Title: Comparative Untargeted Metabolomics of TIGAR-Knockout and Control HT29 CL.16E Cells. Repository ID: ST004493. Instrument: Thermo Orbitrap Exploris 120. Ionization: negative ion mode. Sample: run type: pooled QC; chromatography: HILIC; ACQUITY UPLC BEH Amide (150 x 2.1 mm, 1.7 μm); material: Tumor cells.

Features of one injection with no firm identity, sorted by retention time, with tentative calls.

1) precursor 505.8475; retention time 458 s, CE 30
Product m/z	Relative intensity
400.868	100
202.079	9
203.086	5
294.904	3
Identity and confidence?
Reads as inorganic or metal-containing ion.

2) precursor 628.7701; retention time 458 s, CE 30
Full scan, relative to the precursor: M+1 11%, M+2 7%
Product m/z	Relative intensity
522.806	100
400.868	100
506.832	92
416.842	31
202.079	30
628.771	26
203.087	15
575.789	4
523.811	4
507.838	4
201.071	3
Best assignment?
Reads as inorganic or metal-containing ion.

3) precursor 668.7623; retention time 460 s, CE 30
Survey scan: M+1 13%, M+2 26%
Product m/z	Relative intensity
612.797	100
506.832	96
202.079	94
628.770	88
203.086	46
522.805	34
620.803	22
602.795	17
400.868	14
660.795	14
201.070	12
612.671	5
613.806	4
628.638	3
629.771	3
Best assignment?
Reads as inorganic or metal-containing ion.

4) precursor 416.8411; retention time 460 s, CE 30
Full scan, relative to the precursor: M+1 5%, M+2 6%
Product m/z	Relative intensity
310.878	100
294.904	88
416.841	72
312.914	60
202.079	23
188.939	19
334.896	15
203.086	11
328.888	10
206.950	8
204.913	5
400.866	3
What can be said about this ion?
Reads as inorganic or metal-containing ion.

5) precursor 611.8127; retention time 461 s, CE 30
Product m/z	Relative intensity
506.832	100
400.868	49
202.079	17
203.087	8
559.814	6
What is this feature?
Reads as inorganic or metal-containing ion.

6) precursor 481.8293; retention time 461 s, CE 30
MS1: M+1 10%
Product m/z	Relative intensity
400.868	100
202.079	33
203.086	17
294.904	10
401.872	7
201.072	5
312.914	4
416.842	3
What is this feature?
Reads as inorganic or metal-containing ion.

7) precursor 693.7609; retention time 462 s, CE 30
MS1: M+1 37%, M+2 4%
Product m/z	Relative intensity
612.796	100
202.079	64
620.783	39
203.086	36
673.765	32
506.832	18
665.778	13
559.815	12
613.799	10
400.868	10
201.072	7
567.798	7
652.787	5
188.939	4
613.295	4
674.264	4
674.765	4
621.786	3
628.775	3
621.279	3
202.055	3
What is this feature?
Reads as inorganic or metal-containing ion.

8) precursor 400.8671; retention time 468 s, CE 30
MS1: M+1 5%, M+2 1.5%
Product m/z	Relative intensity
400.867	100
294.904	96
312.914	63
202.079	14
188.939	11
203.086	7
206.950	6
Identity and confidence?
Reads as inorganic or metal-containing ion.

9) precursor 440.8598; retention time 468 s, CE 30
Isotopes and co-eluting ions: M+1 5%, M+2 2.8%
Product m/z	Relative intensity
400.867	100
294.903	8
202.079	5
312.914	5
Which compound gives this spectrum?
Reads as inorganic or metal-containing ion.

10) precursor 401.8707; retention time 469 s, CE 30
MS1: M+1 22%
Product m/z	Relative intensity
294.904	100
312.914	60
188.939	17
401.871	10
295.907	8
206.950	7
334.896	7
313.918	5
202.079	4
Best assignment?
Reads as inorganic or metal-containing ion.

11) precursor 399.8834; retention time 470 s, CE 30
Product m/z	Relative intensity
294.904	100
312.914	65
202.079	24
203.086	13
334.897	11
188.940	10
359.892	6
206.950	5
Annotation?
Reads as inorganic or metal-containing ion.

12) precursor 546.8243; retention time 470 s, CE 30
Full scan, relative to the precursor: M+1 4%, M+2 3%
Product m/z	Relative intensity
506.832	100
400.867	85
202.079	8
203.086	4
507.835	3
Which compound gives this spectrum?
Reads as inorganic or metal-containing ion.

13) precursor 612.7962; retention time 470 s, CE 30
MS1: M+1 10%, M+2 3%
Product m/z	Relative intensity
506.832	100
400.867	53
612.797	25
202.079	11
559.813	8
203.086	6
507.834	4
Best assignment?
Reads as inorganic or metal-containing ion.

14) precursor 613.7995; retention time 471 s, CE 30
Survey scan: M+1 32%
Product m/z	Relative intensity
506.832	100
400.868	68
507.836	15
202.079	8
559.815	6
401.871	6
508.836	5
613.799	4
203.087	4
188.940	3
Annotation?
Reads as inorganic or metal-containing ion.

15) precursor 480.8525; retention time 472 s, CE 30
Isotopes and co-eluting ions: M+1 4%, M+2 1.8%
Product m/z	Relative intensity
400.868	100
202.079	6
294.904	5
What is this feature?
Reads as inorganic or metal-containing ion.
